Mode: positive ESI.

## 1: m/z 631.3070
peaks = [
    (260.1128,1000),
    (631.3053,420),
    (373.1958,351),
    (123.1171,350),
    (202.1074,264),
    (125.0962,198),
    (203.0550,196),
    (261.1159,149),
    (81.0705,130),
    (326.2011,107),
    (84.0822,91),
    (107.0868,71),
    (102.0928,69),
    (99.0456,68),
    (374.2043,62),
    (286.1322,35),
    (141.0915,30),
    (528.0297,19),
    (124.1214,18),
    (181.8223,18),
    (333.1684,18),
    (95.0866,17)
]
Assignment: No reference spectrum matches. No formula scored well. Small ions: 81.0705 C6H9+. Observed at 3.3 min.

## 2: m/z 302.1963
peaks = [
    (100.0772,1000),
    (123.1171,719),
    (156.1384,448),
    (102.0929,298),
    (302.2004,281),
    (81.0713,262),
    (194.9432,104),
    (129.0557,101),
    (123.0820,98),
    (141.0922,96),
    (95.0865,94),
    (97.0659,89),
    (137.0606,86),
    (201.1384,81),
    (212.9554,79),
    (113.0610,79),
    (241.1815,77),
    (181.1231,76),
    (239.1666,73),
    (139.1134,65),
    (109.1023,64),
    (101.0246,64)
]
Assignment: Tentative composition C15H28NO5+. Observed at 3.2 min.

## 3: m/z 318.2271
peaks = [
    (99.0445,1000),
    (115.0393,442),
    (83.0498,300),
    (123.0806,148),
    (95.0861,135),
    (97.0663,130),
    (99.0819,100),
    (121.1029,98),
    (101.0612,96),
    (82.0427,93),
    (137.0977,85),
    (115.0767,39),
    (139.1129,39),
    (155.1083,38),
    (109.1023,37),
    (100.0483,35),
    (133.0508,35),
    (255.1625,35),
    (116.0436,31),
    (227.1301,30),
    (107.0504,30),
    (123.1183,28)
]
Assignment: Composition C16H32NO5+; not identified further. Class: Carboxylic acids and derivatives. A better scan would help confirm this. Confidence 0.96. Observed at 3.3 min.
Peak assignments: 83.0498: C5H7O+; 95.0861: C7H11+; 99.0445: C5H7O2+; 115.0393: C5H7O3+; 123.0806: C8H11O+ loss of C8H21NO4

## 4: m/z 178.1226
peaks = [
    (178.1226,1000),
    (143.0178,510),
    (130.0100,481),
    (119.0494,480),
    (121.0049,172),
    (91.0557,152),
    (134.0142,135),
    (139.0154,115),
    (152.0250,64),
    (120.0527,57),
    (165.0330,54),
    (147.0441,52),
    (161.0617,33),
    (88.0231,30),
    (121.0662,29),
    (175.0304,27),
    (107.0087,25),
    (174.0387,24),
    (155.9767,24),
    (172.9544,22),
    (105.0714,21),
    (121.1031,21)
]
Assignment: Tentative composition C11H16NO+. Observed at 3.3 min.

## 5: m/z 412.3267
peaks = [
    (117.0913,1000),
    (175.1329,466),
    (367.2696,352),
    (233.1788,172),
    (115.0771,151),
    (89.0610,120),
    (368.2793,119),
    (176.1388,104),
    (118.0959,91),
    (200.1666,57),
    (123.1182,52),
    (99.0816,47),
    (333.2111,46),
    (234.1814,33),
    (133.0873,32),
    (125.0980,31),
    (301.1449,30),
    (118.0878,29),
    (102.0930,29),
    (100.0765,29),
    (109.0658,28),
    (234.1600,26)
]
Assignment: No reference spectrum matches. No formula scored well. Precursor loses C2H7N to 367.2696. Small ions: 117.0913 C6H13O2+. Observed at 3.3 min.

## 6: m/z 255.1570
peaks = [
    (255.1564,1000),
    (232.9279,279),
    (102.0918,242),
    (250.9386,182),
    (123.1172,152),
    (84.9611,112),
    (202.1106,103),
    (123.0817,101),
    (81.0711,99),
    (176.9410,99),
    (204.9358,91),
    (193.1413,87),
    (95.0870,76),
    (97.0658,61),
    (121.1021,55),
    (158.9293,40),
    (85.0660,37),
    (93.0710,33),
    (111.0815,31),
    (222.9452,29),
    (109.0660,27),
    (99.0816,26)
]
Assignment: Tentative composition C12H24NaO4+. Another ion of the same compound would help confirm this. Observed at 3.2 min.

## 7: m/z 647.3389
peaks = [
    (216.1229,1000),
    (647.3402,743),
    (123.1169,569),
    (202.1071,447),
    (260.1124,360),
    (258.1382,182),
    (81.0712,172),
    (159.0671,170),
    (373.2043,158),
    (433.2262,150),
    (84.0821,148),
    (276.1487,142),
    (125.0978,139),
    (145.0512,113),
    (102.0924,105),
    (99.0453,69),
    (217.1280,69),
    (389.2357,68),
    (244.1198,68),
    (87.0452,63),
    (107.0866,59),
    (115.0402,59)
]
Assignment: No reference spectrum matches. No formula scored well. Small ions: 159.0671 C8H7N4+, 145.0512 C7H5N4+, 107.0866 C8H11+. Observed at 3.3 min.

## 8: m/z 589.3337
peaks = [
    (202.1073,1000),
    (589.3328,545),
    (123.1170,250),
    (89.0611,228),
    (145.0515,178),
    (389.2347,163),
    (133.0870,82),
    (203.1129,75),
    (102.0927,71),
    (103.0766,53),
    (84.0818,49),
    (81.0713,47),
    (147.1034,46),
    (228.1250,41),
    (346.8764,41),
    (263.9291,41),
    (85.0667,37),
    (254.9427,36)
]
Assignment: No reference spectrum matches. No formula scored well. Small ions: 133.0870 C6H13O3+. Observed at 3.3 min.

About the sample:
Listed for the study as a whole: Homo sapiens, environmental samples
MS platform: Orbitrap (Q-Exactive)
Preparation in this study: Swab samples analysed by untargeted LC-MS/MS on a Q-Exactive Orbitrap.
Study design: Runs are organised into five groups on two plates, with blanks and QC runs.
Material: swab
